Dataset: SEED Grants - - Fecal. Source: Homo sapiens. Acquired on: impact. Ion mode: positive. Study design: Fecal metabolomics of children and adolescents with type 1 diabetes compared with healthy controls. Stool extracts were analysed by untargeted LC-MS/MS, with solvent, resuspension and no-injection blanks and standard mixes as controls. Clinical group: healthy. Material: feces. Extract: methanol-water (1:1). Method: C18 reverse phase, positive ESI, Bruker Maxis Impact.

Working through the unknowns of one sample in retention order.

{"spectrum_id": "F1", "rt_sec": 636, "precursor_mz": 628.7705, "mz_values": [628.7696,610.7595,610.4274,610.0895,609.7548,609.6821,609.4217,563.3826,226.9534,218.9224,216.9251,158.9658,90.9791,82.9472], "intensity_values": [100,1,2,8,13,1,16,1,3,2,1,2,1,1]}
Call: Reads as inorganic or metal-containing ion. This scan alone may not settle the call. (p = 0.58)

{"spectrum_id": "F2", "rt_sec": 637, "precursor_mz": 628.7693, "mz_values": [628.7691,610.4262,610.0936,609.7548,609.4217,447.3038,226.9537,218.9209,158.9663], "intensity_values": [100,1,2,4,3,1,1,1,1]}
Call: Reads as inorganic or metal-containing ion. This scan alone may not settle the call. (p = 0.74)

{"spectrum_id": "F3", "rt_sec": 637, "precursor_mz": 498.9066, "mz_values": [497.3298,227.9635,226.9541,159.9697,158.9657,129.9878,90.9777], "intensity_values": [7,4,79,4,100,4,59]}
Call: Probably not a sample metabolite as such: salt cluster ion, C7H3O10F6Na6+. (p = 0.96)

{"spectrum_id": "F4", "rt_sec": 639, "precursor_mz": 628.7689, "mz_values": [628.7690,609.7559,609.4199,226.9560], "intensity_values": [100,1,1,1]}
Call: Reads as inorganic or metal-containing ion. This scan alone may not settle the call. (p = 0.73)

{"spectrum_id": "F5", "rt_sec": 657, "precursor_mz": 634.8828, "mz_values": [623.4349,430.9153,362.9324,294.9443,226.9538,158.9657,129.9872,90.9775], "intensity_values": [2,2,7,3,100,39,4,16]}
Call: Reads as inorganic or metal-containing ion. (p = 0.80)

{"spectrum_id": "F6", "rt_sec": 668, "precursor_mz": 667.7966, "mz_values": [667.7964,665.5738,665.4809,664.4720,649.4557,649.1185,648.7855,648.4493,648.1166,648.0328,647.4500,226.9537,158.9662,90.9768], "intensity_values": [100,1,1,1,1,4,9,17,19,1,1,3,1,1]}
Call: Reads as inorganic or metal-containing ion. This scan alone may not settle the call. (p = 0.78)

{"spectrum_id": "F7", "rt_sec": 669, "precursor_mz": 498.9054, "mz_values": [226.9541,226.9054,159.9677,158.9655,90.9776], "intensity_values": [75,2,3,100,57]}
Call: Probably not a sample metabolite as such: salt cluster ion, C7H3O10F6Na6+. (p = 0.96)

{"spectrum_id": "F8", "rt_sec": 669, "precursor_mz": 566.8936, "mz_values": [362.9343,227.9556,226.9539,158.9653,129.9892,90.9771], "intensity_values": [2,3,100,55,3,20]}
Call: Reads as inorganic or metal-containing ion. (p = 0.80)

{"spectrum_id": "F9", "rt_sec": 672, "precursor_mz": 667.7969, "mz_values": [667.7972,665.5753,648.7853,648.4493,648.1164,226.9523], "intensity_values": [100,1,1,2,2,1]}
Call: Reads as inorganic or metal-containing ion. This scan alone may not settle the call. (p = 0.77)

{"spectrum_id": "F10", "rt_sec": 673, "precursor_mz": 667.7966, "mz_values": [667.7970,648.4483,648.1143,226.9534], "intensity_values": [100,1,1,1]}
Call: Reads as inorganic or metal-containing ion. This scan alone may not settle the call. (p = 0.78)

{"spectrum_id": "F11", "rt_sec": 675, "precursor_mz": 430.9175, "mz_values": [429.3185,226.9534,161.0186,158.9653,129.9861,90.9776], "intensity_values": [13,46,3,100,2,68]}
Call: Probably not a sample metabolite as such: salt cluster ion, C6H6O12Na7+. (p = 0.84)

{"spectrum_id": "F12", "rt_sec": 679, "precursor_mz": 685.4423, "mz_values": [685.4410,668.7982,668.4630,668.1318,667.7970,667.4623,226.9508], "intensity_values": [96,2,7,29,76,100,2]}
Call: Tentative composition C42H63NaO4P+. This ion alone may not settle the call. Some main peaks are unassigned, so the spectrum may be mixed.

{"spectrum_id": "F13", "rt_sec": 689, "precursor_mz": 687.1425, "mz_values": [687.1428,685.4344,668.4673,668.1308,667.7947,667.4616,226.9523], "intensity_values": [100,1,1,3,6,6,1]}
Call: Reads as inorganic or metal-containing ion. This scan alone may not settle the call. (p = 0.69)

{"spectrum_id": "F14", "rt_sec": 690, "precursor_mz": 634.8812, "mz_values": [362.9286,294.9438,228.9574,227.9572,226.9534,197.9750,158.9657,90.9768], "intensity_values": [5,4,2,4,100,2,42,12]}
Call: Reads as inorganic or metal-containing ion. (p = 0.80)

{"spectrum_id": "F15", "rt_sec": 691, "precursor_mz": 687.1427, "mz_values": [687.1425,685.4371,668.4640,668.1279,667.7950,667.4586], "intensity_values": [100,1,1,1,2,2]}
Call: Reads as inorganic or metal-containing ion. This scan alone may not settle the call. (p = 0.59)

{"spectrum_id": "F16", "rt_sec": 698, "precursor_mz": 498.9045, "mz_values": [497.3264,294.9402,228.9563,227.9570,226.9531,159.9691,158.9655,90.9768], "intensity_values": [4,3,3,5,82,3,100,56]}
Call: Probably not a sample metabolite as such: salt cluster ion, C7H3O10F6Na6+. (p = 0.96)

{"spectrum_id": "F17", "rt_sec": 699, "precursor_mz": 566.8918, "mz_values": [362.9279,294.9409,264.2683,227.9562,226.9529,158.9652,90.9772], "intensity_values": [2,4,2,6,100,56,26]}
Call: Reads as inorganic or metal-containing ion. (p = 0.80)

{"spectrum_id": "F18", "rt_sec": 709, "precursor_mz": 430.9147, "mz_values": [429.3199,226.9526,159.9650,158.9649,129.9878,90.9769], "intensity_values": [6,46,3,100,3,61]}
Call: Reads as inorganic or metal-containing ion. (p = 0.80)

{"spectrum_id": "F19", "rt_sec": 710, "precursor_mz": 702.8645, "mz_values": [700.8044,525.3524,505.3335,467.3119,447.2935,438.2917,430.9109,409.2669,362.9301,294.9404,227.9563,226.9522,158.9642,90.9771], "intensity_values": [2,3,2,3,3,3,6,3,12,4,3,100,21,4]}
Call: Probably not a sample metabolite as such: salt cluster ion, C7H14O21P2Na9+. This scan alone may not settle the call. (p = 0.64)

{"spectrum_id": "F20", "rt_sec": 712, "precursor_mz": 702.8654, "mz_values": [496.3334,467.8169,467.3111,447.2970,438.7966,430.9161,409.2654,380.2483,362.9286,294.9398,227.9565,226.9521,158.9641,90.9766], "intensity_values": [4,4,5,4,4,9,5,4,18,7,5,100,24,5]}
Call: Probably not a sample metabolite as such: salt cluster ion, C7H14O21P2Na9+. This scan alone may not settle the call. (p = 0.76)

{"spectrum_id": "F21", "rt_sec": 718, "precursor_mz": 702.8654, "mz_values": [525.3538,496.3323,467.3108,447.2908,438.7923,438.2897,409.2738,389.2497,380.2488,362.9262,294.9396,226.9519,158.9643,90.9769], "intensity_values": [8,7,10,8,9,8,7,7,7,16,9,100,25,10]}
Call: Probably not a sample metabolite as such: salt cluster ion, C7H14O21P2Na9+. (p = 0.82)

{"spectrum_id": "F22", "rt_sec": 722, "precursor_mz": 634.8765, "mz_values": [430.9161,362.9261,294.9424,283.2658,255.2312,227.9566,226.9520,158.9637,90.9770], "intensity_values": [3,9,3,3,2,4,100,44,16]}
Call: Reads as inorganic or metal-containing ion. (p = 0.80)

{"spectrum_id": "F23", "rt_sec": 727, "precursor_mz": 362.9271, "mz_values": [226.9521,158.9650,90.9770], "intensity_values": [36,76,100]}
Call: Reads as inorganic or metal-containing ion. (p = 0.80)

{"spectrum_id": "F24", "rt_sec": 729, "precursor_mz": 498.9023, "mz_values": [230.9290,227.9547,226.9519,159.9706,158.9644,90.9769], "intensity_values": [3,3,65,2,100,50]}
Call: Probably not a sample metabolite as such: salt cluster ion, C7H3O10F6Na6+. (p = 0.96)

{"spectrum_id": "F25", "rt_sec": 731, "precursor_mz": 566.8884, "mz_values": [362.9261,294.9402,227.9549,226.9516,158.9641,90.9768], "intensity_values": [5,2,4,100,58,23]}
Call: Reads as inorganic or metal-containing ion. (p = 0.80)

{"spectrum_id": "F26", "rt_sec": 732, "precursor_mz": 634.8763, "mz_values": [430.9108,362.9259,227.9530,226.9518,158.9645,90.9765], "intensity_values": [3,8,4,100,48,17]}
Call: Reads as inorganic or metal-containing ion. (p = 0.80)

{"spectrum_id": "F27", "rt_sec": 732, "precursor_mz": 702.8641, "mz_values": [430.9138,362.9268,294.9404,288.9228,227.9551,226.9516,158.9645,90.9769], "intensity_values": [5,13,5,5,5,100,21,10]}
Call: Probably not a sample metabolite as such: salt cluster ion, C7H14O21P2Na9+. (p = 0.82)

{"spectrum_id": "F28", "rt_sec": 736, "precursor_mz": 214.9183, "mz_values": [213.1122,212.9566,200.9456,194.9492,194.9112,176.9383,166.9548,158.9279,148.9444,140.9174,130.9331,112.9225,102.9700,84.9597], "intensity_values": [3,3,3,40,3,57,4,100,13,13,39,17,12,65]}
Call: Reads as inorganic or metal-containing ion. (p = 0.80)

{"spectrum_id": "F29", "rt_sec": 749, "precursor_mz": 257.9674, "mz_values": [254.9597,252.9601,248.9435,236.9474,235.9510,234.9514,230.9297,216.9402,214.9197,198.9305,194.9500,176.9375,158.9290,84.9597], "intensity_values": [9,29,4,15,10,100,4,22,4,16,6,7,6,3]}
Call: Reads as inorganic or metal-containing ion. (p = 0.80)

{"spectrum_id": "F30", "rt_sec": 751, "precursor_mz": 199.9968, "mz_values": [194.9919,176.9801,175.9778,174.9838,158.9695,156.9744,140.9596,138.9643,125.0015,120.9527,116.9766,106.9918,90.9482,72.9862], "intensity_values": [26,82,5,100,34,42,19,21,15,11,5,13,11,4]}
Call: Reads as inorganic or metal-containing ion. (p = 0.80)
